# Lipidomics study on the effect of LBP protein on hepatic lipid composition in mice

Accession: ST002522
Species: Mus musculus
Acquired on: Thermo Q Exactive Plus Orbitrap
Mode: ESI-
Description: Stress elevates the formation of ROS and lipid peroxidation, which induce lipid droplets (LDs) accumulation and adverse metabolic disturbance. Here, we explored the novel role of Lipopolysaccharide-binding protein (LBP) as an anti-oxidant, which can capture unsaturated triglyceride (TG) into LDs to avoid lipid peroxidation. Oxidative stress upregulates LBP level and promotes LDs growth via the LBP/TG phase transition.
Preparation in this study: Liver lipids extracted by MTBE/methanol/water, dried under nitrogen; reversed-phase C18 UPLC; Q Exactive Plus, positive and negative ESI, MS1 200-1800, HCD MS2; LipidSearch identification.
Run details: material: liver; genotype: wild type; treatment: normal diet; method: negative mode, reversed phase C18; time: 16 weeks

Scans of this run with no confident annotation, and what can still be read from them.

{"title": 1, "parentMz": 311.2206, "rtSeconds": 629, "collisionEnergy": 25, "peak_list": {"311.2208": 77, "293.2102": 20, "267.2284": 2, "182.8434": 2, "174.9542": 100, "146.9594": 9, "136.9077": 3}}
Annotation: Ion formula probably C18H31O4-. Some main peaks are unassigned, so the spectrum may be mixed.

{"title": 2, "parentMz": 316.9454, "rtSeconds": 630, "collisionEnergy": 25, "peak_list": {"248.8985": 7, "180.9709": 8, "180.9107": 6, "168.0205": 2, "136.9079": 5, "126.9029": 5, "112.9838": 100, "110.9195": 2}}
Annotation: Likely inorganic or metal-containing ion. (p = 0.80)

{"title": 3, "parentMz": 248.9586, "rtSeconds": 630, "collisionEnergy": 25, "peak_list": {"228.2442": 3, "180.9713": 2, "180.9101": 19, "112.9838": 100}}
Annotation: Likely inorganic or metal-containing ion. This scan alone may not settle the call. (p = 0.78)

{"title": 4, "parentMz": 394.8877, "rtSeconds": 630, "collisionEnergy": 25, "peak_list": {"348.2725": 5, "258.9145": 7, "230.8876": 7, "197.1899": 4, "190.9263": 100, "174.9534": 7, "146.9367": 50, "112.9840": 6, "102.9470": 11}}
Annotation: Likely inorganic or metal-containing ion. (p = 0.80)

{"title": 5, "parentMz": 966.5618, "charge": "1-", "rtSeconds": 631, "collisionEnergy": 25, "peak_list": {"898.4970": [6, "C44H78NNaO14P-"], "830.5026": 2, "726.2935": 2, "281.2439": 2, "180.9713": 7, "174.9553": 2, "168.0309": 2, "112.9838": [100, "C2H2NaO4-"], "103.1021": 2}}
Annotation: Ion formula probably C49H86NNaO14P-. Another ion of the same compound would help confirm this. (p = 0.59)

{"title": 6, "parentMz": 902.5087, "charge": "1-", "rtSeconds": 631, "collisionEnergy": 25, "peak_list": {"856.4899": 1, "834.5226": 8, "766.5347": [65, "C43H77NO8P-"], "570.2023": 2, "519.9611": 1, "482.2681": 1, "480.3067": 9, "462.2997": 2, "303.2307": [100, "C20H31O2-"], "283.2622": [33, "C18H35O2-"], "259.2416": [5, "C19H31-"], "196.0360": 2, "140.0099": 3, "112.9842": [6, "C2H2NaO4-"]}}
Annotation: A weak lead: PS 40:6, C46H78NO10P, [M-H+HCOONa]-. Another ion of the same compound would help confirm this. (p = 0.59)

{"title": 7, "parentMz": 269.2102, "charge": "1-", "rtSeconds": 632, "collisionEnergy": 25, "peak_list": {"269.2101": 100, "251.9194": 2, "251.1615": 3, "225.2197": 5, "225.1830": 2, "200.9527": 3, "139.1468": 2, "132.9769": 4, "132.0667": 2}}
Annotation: Ion formula probably C16H29O3-. This scan alone may not settle the call.

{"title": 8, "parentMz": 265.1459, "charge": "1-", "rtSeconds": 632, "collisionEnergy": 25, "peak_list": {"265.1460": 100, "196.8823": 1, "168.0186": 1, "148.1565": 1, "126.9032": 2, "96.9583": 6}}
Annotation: Ion formula C12H25O4S-; adduct and structure open. This scan alone may not settle the call.

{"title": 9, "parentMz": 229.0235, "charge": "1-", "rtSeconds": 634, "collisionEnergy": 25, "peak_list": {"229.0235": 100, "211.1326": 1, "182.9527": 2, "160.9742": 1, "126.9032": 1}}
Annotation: Likely inorganic or metal-containing ion. (p = 0.80)

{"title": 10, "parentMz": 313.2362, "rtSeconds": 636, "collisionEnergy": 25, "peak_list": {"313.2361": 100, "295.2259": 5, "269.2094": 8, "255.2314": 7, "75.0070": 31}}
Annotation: Ion formula probably C18H33O4-.

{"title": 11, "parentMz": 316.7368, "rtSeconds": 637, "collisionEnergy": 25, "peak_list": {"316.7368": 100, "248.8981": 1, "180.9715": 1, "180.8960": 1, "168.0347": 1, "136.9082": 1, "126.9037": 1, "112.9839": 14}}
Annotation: Likely inorganic or metal-containing ion. (p = 0.80)

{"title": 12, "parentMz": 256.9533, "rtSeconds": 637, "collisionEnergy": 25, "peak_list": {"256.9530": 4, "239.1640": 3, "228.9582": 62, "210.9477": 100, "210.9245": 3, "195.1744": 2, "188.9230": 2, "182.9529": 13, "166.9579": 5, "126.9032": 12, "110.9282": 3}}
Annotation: Likely inorganic or metal-containing ion. (p = 0.80)

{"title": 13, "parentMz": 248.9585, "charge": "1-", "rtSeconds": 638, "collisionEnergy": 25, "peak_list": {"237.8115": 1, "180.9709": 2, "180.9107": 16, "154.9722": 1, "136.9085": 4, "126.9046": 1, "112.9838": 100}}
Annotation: Likely inorganic or metal-containing ion. This scan alone may not settle the call. (p = 0.78)

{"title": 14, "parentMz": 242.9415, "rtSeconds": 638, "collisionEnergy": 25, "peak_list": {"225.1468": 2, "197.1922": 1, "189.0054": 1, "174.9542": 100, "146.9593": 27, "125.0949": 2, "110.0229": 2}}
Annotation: Likely inorganic or metal-containing ion. This scan alone may not settle the call. (p = 0.78)

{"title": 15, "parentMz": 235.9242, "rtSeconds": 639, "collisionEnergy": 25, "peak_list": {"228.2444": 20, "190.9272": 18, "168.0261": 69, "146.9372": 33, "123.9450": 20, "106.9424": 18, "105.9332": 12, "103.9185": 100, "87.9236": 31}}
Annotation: Likely inorganic or metal-containing ion. (p = 0.80)

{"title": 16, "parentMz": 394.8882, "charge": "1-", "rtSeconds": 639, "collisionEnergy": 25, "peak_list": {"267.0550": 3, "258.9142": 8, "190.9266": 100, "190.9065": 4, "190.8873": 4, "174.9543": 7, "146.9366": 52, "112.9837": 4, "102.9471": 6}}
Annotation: Likely inorganic or metal-containing ion. (p = 0.80)

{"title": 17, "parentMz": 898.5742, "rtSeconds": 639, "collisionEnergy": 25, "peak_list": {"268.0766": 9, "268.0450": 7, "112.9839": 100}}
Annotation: Ion formula probably C48H85NO12P-. This scan alone may not settle the call. Some main peaks are unassigned, so the spectrum may be mixed.

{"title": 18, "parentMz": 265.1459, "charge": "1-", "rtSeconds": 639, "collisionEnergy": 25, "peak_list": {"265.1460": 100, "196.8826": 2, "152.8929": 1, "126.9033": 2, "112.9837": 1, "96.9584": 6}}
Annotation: Likely inorganic or metal-containing ion. (p = 0.80)

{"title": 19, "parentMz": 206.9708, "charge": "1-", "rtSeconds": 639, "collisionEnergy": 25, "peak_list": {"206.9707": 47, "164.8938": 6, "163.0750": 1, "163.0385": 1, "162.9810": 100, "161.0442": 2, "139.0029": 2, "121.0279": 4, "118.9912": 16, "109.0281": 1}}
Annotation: Likely inorganic or metal-containing ion. This scan alone may not settle the call. (p = 0.78)

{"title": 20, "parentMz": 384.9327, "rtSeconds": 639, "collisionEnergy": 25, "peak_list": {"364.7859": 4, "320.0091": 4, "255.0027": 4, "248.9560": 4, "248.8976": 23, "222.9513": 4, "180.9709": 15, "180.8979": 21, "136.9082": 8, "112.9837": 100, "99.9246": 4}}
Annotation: Likely inorganic or metal-containing ion. (p = 0.80)

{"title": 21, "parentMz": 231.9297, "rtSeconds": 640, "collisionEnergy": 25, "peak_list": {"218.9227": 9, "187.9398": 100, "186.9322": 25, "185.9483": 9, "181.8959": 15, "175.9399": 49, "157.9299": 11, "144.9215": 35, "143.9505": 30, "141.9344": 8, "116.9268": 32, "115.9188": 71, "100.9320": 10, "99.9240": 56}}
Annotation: Likely inorganic or metal-containing ion. (p = 0.80)

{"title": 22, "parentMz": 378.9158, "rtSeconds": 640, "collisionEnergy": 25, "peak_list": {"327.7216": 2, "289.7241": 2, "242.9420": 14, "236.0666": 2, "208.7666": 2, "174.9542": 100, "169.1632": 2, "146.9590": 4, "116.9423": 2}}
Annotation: Likely inorganic or metal-containing ion. (p = 0.80)

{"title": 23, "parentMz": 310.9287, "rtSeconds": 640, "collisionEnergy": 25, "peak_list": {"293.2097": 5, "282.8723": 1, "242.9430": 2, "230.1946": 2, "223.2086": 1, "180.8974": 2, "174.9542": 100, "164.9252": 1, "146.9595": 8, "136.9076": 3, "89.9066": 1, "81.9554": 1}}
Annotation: Likely inorganic or metal-containing ion. (p = 0.80)

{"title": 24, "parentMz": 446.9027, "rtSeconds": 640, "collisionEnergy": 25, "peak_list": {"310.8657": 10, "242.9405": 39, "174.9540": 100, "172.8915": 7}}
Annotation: Likely inorganic or metal-containing ion. (p = 0.80)

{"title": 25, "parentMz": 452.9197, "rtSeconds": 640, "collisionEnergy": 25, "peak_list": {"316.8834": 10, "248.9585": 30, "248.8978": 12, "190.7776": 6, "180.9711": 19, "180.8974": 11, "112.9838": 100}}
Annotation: Likely inorganic or metal-containing ion. (p = 0.80)

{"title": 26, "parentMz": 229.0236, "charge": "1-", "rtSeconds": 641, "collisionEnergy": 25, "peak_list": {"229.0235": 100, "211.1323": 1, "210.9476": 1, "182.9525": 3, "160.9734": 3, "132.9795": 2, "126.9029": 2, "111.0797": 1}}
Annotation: Likely inorganic or metal-containing ion. (p = 0.80)

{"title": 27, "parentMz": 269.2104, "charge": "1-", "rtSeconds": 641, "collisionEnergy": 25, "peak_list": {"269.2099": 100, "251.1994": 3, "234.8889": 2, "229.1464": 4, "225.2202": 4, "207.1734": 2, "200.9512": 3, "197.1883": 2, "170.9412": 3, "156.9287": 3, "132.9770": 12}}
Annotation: Ion formula probably C16H29O3-. This scan alone may not settle the call.

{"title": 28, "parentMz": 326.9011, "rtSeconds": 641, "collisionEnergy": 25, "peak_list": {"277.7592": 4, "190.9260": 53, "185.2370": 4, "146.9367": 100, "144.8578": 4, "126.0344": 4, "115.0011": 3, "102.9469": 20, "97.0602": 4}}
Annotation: Likely inorganic or metal-containing ion. (p = 0.80)

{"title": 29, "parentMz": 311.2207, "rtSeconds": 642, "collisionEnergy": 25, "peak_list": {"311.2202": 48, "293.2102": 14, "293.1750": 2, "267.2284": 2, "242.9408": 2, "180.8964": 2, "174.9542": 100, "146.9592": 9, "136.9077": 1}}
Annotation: Ion formula probably C18H31O4-. Some main peaks are unassigned, so the spectrum may be mixed. The spectrum may be mixed.
